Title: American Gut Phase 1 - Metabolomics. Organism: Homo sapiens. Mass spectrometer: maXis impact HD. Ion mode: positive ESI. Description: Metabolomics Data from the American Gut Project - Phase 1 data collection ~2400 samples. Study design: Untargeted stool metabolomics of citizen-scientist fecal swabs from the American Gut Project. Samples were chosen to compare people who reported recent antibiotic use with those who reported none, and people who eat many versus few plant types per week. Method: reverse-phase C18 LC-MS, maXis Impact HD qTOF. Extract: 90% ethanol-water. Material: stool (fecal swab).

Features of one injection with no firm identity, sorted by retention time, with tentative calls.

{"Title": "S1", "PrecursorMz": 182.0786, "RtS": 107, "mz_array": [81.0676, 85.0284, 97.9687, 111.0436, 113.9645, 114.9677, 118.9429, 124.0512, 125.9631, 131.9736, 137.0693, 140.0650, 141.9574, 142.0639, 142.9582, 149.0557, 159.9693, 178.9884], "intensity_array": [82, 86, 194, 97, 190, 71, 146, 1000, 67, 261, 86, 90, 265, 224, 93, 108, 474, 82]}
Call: Reads as inorganic or metal-containing ion. A better scan would help confirm this. Confidence 0.75.

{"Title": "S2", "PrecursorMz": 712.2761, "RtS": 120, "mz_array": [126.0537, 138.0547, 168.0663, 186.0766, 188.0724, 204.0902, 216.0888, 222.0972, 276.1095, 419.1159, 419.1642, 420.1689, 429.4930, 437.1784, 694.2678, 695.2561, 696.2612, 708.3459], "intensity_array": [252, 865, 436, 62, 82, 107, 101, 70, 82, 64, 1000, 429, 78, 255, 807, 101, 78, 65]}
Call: Fragments with one fitting formula: 138.0547 C7H8NO2+.

{"Title": "S3", "PrecursorMz": 476.2103, "RtS": 129, "mz_array": [127.0745, 217.0839, 220.1017, 236.1015, 246.1282, 247.0793, 264.0911, 282.1049, 318.1806, 379.1628, 421.1961, 435.0538, 441.0702, 450.2368, 461.2865, 473.2094, 474.6886, 476.2110], "intensity_array": [71, 86, 80, 73, 69, 95, 54, 67, 69, 179, 56, 84, 58, 58, 60, 106, 71, 1000], "label": ["C7H11O2+", "C11H11N3O2+•", "", "C11H14N3O3+", "", "C9H12N4NaO3+", "C5H15N5NaO6+", "C10H17N3NaO5+", "C17H24N3O3+", "", "", "", "", "", "", "", "", "C20H31N5NaO7+ precursor"]}
Call: C20H31N5NaO7+; most likely C20H31N5O7 as [M+Na]+. No structure assigned. Another ion of the same compound would help confirm this. Confidence 0.81.

{"Title": "S4", "PrecursorMz": 185.1284, "RtS": 130, "mz_array": [81.0680, 83.0843, 86.0932, 91.0530, 114.9692, 124.0458, 126.0902, 127.9754, 141.9559, 146.0615, 149.0558, 153.0650, 159.9747, 166.0833, 177.9845, 181.9552, 181.9790, 185.1292], "intensity_array": [47, 165, 21, 28, 26, 24, 510, 40, 23, 24, 28, 30, 24, 33, 28, 28, 40, 1000], "label": ["", "C6H11+", "", "C7H7+ loss of C2H10N2O2", "", "", "C7H12NO+ loss of C2H5NO", "", "", "", "", "", "", "", "", "", "", "C9H17N2O2+ precursor"]}
Call: C9H17N2O2+; most likely C9H16N2O2 as [M+H]+. No structure assigned. Confidence 0.83.

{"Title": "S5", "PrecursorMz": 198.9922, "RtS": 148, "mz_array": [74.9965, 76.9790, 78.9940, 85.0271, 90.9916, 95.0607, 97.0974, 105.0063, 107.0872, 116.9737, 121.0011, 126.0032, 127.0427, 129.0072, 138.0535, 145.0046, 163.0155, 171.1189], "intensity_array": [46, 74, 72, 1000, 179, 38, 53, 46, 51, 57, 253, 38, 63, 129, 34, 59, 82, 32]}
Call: Composition C6H9Cl2O3+; not identified further. May be an in-source fragment.

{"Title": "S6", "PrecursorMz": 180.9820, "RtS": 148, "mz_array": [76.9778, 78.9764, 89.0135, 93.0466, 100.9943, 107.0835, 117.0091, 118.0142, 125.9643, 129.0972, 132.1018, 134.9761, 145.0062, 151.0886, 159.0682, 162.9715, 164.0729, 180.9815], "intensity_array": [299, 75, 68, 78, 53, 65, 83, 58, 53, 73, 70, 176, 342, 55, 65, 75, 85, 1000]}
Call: Composition C6H7Cl2O2+; not identified further. A better scan would help confirm this.

{"Title": "S7", "PrecursorMz": 271.0317, "RtS": 150, "mz_array": [92.0486, 108.0438, 109.0997, 110.0554, 116.0261, 120.0581, 156.0107, 157.0144, 160.9236, 173.1296, 177.9773, 193.1242, 198.0926, 233.1535, 236.1355, 269.1739, 271.0317], "intensity_array": [86, 193, 22, 26, 44, 38, 1000, 135, 24, 26, 22, 23, 33, 24, 21, 64, 521], "label": ["C6H6N+", "C6H6NO+", "", "", "", "", "C6H6NO2S+", "", "", "", "", "", "", "", "", "", "C9H11N4O2S2+ precursor"]}
Call: Best structure, with high confidence: sulfamethizole, Cc1nnc(NS(=O)(=O)c2ccc(N)cc2)s1 (C9H10N4O2S2, [M+H]+). Likely class: Benzene and substituted derivatives. A better scan would help confirm this. Confidence 0.93.
Structure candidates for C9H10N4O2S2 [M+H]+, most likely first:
0.93 sulfamethizole, Cc1nnc(NS(=O)(=O)c2ccc(N)cc2)s1
0.07 none of these

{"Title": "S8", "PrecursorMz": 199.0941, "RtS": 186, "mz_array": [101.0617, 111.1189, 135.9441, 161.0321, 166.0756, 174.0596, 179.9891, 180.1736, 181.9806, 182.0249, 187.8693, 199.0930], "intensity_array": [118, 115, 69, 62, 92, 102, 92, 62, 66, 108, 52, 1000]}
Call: Composition C8H16NaO4+; not identified further. Another ion of the same compound would help confirm this.

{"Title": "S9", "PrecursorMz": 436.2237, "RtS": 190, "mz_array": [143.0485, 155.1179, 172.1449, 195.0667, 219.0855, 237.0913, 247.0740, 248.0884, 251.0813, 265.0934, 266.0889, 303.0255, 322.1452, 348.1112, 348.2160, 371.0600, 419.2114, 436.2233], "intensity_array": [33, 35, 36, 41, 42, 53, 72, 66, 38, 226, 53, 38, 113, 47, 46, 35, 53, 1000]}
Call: Ion formula probably C25H30N3O4+. A better scan would help confirm this.

{"Title": "S10", "PrecursorMz": 262.2378, "RtS": 206, "mz_array": [88.0745, 130.0965, 138.0893, 146.1152, 159.0059, 200.2007, 201.1993, 210.0986, 214.0702, 214.9566, 216.1021, 217.1615, 243.1075, 244.1674, 244.2293, 245.2302, 252.9232, 262.2381], "intensity_array": [137, 22, 76, 26, 22, 544, 27, 20, 20, 30, 21, 36, 22, 30, 35, 61, 35, 1000], "label": ["C4H10NO+", "", "", "", "", "C12H26NO+ loss of C2H6O2", "", "", "", "", "", "", "", "", "", "", "", "C14H32NO3+ precursor"]}
Call: Likely 2-[2-(2-hydroxyethoxy)ethyl-octylamino]ethanol, CCCCCCCCN(CCO)CCOCCO (C14H31NO3, [M+H]+). Likely class: Organonitrogen compounds. A better scan would help confirm this. Confidence 0.70.
Structure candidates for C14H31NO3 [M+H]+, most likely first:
0.70 2-[2-(2-hydroxyethoxy)ethyl-octylamino]ethanol, CCCCCCCCN(CCO)CCOCCO
0.30 none of these

{"Title": "S11", "PrecursorMz": 279.1227, "RtS": 217, "mz_array": [76.0356, 87.0437, 102.0930, 105.0690, 112.0203, 113.0631, 121.0674, 131.0490, 132.1047, 139.0745, 149.0600, 150.0629, 162.1183, 175.0516, 186.1868, 261.1119, 262.1152, 279.1217], "intensity_array": [29, 39, 29, 64, 50, 45, 45, 115, 36, 29, 1000, 181, 29, 30, 205, 567, 145, 534], "label": ["", "", "", "C8H9+", "", "", "", "C9H7O+", "", "", "C9H9O2+", "", "", "", "", "C15H17O4+ loss of H2O", "", "C15H19O5+ precursor"]}
Call: Ion formula probably C15H19O5+. A better scan would help confirm this. Confidence 0.80.

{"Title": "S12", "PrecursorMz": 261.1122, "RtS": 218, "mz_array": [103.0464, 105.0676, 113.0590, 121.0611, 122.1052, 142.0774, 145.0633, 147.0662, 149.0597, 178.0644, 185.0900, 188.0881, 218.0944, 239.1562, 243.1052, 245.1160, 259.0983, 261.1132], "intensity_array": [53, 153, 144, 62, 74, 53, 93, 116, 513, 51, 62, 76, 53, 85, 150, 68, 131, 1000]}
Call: Ranked ion formulas (unconfirmed): C15H17O4+ 0.69. Assuming C15H17O4+: fragment formulas: 149.0597 C9H9O2+, 113.0590 C6H9O2+.

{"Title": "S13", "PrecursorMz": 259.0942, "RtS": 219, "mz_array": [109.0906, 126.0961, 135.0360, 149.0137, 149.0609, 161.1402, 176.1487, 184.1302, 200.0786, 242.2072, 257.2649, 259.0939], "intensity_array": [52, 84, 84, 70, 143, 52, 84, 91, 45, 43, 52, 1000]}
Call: Ion formula probably C13H16NaO4+. Another ion of the same compound would help confirm this.

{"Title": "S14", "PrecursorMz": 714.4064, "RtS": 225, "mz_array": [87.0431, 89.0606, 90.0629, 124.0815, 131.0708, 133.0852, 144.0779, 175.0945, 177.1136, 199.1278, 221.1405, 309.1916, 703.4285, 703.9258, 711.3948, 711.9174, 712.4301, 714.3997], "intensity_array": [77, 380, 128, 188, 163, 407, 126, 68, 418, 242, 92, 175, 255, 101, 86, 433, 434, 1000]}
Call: Ion formula probably C34H61NNaO13+. Another ion of the same compound would help confirm this.

{"Title": "S15", "PrecursorMz": 151.0750, "RtS": 238, "mz_array": [91.0418, 105.0675, 107.0845, 108.0911, 108.9825, 119.0611, 126.9661, 137.0527, 142.9714, 146.9958, 151.0754], "intensity_array": [62, 137, 984, 78, 72, 150, 78, 118, 69, 72, 1000], "label": ["", "", "C8H11+ loss of CO2", "", "", "", "", "", "", "", "C9H11O2+ precursor"]}
Call: C9H11O2+; most likely C9H10O2 as [M+H]+. No structure assigned. A better scan would help confirm this. Confidence 0.92.
Structure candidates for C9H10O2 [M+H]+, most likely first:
0.09 3,4-Dimethylbenzoic acid, Cc1ccc(C(=O)O)cc1C
0.05 3,5-dimethylbenzoic acid, Cc1cc(C)cc(C(=O)O)c1
0.86 none of these
